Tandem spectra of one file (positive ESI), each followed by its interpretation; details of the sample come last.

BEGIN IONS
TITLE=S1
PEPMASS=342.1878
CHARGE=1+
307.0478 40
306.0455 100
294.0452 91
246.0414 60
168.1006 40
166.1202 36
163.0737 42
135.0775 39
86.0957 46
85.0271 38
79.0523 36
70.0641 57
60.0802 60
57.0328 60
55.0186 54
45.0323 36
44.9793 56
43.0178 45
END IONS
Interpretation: Tentative composition C17H28NO6+. It comes off at 6.8 min. Collision energy 20.

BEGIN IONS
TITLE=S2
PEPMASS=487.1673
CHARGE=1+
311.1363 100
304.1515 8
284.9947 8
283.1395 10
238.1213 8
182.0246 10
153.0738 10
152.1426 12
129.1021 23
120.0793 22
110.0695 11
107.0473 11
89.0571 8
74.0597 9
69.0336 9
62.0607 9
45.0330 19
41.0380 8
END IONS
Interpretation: By mass alone: 152.1426 C10H18N+, 74.0597 C3H8NO+, 45.0330 C2H5O+, 41.0380 C3H5+. Formula: undetermined. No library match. It comes off at 6.8 min. Collision energy 20.

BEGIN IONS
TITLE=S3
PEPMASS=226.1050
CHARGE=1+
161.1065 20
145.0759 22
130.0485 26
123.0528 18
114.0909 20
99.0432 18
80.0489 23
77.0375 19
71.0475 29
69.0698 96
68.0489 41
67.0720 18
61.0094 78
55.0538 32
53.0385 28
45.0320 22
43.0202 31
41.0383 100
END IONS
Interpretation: Tentative composition C11H16NO4+. Estimated probability 0.79. It comes off at 6.8 min. Collision energy 20.
Annotated peaks: 41.0383 C3H5+ | 53.0385 C4H5+ | 55.0538 C4H7+ | 68.0489 C4H6N+ | 69.0698 C5H9+ | 77.0375 C6H5+ | 80.0489 C5H6N+ | 99.0432 C5H7O2+ | 114.0909 C6H12NO+ | 130.0485 C5H8NO3+ loss of C6H8O
Structure candidates for C11H15NO4 [M+H]+, most likely first: CC(C)(C)C1OC(=O)C2(C=O)CCC(=O)N12: 0.20 | something else: 0.80

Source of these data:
Sample origin: Homo sapiens
Mass spectrometer: Bruker TIMS tof MS
Sample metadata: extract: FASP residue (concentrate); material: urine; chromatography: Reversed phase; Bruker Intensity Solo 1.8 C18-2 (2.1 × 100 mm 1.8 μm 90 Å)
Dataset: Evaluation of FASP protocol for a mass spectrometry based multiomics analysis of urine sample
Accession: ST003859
